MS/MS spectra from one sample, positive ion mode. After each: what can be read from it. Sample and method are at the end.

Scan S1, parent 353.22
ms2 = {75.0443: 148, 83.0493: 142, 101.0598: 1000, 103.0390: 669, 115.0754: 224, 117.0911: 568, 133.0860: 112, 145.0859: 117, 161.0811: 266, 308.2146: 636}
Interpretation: Fragments with one fitting formula: 161.0811 C7H13O4+, 145.0859 C7H13O3+, 133.0860 C6H13O3+, 117.0911 C6H13O2+, 115.0754 C6H11O2+, 103.0390 C4H7O3+, 101.0598 C5H9O2+, 83.0493 C5H7O+, 75.0443 C3H7O2+. Elutes at 5.6 min.

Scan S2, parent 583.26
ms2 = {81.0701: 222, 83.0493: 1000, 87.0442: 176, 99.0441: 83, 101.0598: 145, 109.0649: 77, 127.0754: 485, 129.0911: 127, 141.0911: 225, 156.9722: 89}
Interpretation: Fragments with one fitting formula: 141.0911 C8H13O2+, 129.0911 C7H13O2+, 127.0754 C7H11O2+, 109.0649 C7H9O+, 101.0598 C5H9O2+, 99.0441 C5H7O2+, 87.0442 C4H7O2+, 83.0493 C5H7O+, 81.0701 C6H9+. Elutes at 5.6 min.

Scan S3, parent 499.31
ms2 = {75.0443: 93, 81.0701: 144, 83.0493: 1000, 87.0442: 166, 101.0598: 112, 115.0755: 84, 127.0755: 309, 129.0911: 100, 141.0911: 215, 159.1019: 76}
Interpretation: Fragments with one fitting formula: 159.1019 C8H15O3+, 141.0911 C8H13O2+, 129.0911 C7H13O2+, 127.0755 C7H11O2+, 115.0755 C6H11O2+, 101.0598 C5H9O2+, 87.0442 C4H7O2+, 83.0493 C5H7O+, 81.0701 C6H9+, 75.0443 C3H7O2+. Elutes at 5.5 min.

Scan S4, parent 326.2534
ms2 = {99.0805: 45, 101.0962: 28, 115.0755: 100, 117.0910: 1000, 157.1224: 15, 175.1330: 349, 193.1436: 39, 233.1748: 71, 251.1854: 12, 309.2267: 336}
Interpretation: Fragments with one fitting formula: 117.0910 C6H13O2+, 115.0755 C6H11O2+. Elutes at 5.5 min.

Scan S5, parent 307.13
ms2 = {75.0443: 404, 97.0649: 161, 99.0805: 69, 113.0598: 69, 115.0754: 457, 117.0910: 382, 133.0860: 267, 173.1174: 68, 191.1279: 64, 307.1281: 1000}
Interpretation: Fragments with one fitting formula: 173.1174 C9H17O3+, 133.0860 C6H13O3+, 117.0910 C6H13O2+, 115.0754 C6H11O2+, 113.0598 C6H9O2+, 99.0805 C6H11O+, 97.0649 C6H9O+, 75.0443 C3H7O2+. Elutes at 5.5 min.

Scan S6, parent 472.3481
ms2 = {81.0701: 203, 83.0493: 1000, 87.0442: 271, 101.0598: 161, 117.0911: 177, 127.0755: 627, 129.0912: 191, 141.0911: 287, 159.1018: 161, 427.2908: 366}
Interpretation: Fragments with one fitting formula: 159.1018 C8H15O3+, 141.0911 C8H13O2+, 129.0912 C7H13O2+, 127.0755 C7H11O2+, 117.0911 C6H13O2+, 101.0598 C5H9O2+, 87.0442 C4H7O2+, 83.0493 C5H7O+, 81.0701 C6H9+. Elutes at 5.6 min.

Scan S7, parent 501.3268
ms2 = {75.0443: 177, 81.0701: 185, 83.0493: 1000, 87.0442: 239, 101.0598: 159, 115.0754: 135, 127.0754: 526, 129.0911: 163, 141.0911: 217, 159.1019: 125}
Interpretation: Fragments with one fitting formula: 159.1019 C8H15O3+, 141.0911 C8H13O2+, 129.0911 C7H13O2+, 127.0754 C7H11O2+, 115.0754 C6H11O2+, 101.0598 C5H9O2+, 87.0442 C4H7O2+, 83.0493 C5H7O+, 81.0701 C6H9+, 75.0443 C3H7O2+. Elutes at 5.6 min.

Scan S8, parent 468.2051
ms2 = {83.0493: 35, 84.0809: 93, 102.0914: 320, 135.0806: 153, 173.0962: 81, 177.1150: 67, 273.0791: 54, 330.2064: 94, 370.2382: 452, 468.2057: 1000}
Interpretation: Fragments with one fitting formula: 135.0806 C9H11O+, 102.0914 C5H12NO+, 84.0809 C5H10N+, 83.0493 C5H7O+. Elutes at 5.6 min.

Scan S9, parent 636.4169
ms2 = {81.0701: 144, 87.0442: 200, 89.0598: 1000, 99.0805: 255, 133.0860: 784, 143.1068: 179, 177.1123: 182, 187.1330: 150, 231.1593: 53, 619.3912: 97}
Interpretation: Fragments with one fitting formula: 143.1068 C8H15O2+, 133.0860 C6H13O3+, 99.0805 C6H11O+, 89.0598 C4H9O2+, 87.0442 C4H7O2+, 81.0701 C6H9+. Elutes at 5.6 min.

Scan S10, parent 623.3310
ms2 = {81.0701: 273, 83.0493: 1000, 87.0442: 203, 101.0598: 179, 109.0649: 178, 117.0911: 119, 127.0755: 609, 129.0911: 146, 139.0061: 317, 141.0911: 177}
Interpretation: Fragments with one fitting formula: 141.0911 C8H13O2+, 129.0911 C7H13O2+, 127.0755 C7H11O2+, 117.0911 C6H13O2+, 109.0649 C7H9O+, 101.0598 C5H9O2+, 87.0442 C4H7O2+, 83.0493 C5H7O+, 81.0701 C6H9+. Elutes at 5.5 min.

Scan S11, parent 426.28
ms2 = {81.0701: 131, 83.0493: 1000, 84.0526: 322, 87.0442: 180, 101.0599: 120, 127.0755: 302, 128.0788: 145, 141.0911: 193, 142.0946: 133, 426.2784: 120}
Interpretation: Fragments with one fitting formula: 141.0911 C8H13O2+, 127.0755 C7H11O2+, 101.0599 C5H9O2+, 87.0442 C4H7O2+, 83.0493 C5H7O+, 81.0701 C6H9+. Elutes at 5.7 min.

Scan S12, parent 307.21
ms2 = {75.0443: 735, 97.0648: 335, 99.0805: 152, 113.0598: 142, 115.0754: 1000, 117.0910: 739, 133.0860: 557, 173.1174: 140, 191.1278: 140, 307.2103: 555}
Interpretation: Fragments with one fitting formula: 173.1174 C9H17O3+, 133.0860 C6H13O3+, 117.0910 C6H13O2+, 115.0754 C6H11O2+, 99.0805 C6H11O+, 97.0648 C6H9O+, 75.0443 C3H7O2+. Elutes at 5.5 min.

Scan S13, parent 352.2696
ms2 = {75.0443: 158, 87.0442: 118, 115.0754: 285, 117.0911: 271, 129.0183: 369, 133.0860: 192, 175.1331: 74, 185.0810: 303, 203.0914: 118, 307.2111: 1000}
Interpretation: Fragments with one fitting formula: 133.0860 C6H13O3+, 129.0183 C5H5O4+, 117.0911 C6H13O2+, 115.0754 C6H11O2+, 87.0442 C4H7O2+, 75.0443 C3H7O2+. Elutes at 5.6 min.

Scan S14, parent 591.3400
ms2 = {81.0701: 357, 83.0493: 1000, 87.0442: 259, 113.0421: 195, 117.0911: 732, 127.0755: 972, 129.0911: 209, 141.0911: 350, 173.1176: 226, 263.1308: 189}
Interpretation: Fragments with one fitting formula: 173.1176 C9H17O3+, 141.0911 C8H13O2+, 129.0911 C7H13O2+, 127.0755 C7H11O2+, 117.0911 C6H13O2+, 87.0442 C4H7O2+, 83.0493 C5H7O+, 81.0701 C6H9+. Elutes at 5.5 min.

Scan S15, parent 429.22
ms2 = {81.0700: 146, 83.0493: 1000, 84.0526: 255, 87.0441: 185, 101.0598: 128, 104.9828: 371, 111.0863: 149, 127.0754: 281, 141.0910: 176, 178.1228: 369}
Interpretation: Fragments with one fitting formula: 141.0910 C8H13O2+, 127.0754 C7H11O2+, 101.0598 C5H9O2+, 87.0441 C4H7O2+, 83.0493 C5H7O+, 81.0700 C6H9+. Elutes at 5.5 min.

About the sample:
Source given for the study: environmental samples
Instrument: Q Exactive
Preparation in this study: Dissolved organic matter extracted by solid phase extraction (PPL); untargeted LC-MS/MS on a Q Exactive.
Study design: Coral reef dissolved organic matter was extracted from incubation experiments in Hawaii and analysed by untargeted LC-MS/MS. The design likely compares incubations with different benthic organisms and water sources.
Extract: solid phase extraction PPL
Material: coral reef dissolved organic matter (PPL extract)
Setting: coral reef incubation experiment
Data set: Coral reef DOM - REACTOME Hawaii 2017
Repository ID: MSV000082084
